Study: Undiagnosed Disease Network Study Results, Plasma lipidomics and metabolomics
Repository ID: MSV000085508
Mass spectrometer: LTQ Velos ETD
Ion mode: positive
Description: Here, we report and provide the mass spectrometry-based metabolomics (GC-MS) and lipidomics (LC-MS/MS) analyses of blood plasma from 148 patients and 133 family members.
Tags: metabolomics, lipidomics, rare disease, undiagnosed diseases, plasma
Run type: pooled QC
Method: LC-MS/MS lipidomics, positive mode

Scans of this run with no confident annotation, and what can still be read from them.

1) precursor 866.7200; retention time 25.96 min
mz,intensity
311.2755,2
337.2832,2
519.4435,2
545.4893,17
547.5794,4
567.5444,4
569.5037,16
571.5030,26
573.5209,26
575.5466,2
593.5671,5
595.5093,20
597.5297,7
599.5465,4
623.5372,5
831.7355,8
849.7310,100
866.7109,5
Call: Ion formula C55H96NO6+; adduct and structure open. This scan alone may not settle the call.

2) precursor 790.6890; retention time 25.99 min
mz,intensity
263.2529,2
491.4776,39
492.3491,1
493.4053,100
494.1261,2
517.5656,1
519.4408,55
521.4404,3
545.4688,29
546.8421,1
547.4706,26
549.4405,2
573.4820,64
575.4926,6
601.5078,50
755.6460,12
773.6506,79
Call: Ion formula C49H92NO6+; adduct and structure open.

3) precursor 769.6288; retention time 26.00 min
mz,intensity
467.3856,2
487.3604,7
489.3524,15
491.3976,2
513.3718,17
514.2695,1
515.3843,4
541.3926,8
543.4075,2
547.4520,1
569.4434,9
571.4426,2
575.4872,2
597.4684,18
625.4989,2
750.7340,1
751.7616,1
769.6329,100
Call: Ion formula C47H86NaO6+; adduct and structure open. This scan alone may not settle the call.

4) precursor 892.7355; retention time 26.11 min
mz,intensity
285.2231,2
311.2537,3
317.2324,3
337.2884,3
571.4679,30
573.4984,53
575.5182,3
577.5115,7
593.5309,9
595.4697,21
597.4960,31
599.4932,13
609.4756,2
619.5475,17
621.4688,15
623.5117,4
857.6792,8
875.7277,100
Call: Ion formula C57H98NO6+; adduct and structure open.

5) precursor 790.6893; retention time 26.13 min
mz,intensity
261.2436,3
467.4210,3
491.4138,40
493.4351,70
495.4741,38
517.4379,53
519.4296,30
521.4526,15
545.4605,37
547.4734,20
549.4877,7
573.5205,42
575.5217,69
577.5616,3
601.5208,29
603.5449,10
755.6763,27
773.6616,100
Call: Tentative composition C49H92NO6+.

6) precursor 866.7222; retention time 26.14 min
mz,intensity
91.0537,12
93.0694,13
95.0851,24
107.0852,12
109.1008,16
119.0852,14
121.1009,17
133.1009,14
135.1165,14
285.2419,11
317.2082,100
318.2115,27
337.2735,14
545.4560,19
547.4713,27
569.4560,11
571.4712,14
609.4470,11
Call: Ion formula C55H96NO6+; adduct and structure open. Likely class: Glycerolipids.
Peaks: 91.0537 C7H7+ | 93.0694 C7H9+ | 95.0851 C7H11+ | 107.0852 C8H11+ | 109.1008 C8H13+ | 119.0852 C9H11+ | 121.1009 C9H13+ | 133.1009 C10H13+ | 135.1165 C10H15+ | 285.2419 C17H33O3+ | 337.2735 C21H37O3+ | 545.4560 C35H61O4+ | 547.4713 C35H63O4+ | 569.4560 C37H61O4+ | 571.4712 C37H63O4+

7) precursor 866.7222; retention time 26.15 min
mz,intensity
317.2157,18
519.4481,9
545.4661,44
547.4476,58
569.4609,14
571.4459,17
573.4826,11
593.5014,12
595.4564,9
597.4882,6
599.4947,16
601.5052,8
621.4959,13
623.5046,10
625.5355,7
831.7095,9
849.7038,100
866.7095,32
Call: Tentative composition C55H96NO6+.

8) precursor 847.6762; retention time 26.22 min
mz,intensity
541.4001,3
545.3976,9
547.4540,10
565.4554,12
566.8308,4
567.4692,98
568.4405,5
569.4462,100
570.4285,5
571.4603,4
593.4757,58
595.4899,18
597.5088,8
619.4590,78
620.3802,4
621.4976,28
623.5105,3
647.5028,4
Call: Ion formula C53H92NaO6+; adduct and structure open. This scan alone may not settle the call.

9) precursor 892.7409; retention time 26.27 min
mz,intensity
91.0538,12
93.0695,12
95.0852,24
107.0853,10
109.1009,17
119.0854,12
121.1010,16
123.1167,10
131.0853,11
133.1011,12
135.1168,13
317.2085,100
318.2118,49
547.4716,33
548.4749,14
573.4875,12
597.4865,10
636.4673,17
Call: Ion formula C57H98NO6+; adduct and structure open.

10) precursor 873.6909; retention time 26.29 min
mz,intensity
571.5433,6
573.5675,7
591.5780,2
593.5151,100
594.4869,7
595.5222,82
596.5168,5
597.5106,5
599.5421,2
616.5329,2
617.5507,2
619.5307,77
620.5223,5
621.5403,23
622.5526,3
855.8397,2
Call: Likely formula C55H94O6 ([M+Na]+, ion C55H94NaO6+). Likely class: Glycerolipids. This scan alone may not settle the call.
Peaks: 593.5151 C37H69O5+ | 619.5307 C39H71O5+ | 621.5403 C37H74NaO5+

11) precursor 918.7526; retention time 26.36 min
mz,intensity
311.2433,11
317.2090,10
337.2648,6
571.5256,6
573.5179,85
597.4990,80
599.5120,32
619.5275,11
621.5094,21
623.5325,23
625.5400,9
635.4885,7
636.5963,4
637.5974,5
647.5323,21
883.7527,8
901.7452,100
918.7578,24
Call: Tentative composition C59H100NO6+.

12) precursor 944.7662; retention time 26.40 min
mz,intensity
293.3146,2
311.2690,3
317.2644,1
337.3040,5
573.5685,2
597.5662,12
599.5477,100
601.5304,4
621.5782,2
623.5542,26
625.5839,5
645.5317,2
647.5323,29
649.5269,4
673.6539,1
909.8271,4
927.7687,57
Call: Tentative composition C61H102NO6+.
Peaks: 601.5304 C43H69O+ | 623.5542 C46H71+ | 927.7687 C61H101NO5+•

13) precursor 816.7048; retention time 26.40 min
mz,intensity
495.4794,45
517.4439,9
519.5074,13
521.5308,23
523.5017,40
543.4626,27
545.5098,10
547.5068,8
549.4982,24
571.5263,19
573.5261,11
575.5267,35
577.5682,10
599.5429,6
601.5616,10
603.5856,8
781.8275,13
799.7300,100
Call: Tentative composition C51H94NO6+.

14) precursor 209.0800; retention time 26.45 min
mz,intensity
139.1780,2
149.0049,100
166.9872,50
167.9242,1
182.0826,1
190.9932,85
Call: Tentative composition C11H13O4+. This scan alone may not settle the call. Much of the strong signal is not assigned to this ion.

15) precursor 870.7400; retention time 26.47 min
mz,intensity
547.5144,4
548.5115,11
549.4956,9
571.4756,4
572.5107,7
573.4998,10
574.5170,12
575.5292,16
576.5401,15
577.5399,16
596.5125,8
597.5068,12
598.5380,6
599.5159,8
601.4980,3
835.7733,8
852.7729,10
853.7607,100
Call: Tentative composition C55H98NO6+. The selected precursor is its M+2 isotope peak.

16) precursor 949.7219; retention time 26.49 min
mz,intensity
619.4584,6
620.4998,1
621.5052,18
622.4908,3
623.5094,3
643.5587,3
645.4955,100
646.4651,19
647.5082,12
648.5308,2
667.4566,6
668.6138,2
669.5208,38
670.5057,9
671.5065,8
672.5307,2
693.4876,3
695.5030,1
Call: Ion formula C61H98NaO6+; adduct and structure open. This scan alone may not settle the call.

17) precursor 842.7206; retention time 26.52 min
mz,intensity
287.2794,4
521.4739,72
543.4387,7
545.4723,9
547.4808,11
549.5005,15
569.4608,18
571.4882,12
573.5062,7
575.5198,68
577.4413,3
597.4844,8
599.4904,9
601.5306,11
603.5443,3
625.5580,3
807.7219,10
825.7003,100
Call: Tentative composition C53H96NO6+.

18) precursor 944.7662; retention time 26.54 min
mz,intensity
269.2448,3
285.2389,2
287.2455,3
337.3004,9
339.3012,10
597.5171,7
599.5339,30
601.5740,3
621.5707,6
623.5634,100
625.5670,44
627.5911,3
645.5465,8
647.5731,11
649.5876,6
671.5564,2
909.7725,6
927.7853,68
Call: Tentative composition C61H102NO6+.
Peaks: 623.5634 C42H73NO2+• | 625.5670 C46H73+ | 647.5731 C45H75O2+ | 649.5876 C45H77O2+

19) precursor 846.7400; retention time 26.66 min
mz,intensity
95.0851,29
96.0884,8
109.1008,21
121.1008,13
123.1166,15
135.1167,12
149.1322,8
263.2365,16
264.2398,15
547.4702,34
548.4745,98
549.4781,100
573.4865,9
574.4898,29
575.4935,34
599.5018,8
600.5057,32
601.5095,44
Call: Tentative composition C53H98NO6+. The selected precursor is its M+2 isotope peak.

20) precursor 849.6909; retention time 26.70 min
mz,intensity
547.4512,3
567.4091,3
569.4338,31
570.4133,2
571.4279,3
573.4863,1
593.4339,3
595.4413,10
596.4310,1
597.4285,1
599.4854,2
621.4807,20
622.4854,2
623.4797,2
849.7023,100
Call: Ion formula C53H94NaO6+; adduct and structure open. This scan alone may not settle the call.

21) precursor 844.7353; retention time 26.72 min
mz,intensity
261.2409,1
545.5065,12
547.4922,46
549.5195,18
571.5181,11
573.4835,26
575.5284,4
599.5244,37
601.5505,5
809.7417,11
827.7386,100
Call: Ion formula C53H98NO6+; adduct and structure open. This scan alone may not settle the call.

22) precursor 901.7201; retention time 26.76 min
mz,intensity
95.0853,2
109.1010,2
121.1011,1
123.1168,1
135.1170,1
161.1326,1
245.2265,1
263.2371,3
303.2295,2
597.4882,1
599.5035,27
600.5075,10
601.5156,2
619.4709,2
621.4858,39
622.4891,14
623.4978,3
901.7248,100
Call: Tentative composition C57H98NaO6+.
Peaks: 95.0853 C7H11+ | 109.1010 C8H13+ | 263.2371 C18H31O+ | 303.2295 C18H32NaO2+ | 599.5035 C39H67O4+ | 623.4978 C39H68NaO4+ | 901.7248 precursor

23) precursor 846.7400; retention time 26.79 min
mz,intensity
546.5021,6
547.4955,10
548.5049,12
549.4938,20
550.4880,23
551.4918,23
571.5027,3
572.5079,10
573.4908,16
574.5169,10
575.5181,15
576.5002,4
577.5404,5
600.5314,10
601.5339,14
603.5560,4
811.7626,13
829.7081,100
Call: Tentative composition C53H98NO6+. The selected precursor is its M+2 isotope peak.

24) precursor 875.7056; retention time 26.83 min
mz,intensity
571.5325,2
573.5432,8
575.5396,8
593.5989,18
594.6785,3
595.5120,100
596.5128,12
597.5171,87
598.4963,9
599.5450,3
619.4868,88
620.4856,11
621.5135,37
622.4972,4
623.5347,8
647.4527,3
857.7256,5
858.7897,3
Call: Ion formula C55H96NaO6+; adduct and structure open. This scan alone may not settle the call.

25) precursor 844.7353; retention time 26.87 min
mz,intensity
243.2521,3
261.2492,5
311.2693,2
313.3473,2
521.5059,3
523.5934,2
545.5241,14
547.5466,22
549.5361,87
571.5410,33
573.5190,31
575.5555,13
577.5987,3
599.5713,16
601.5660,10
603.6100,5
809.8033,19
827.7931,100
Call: Tentative composition C53H98NO6+.
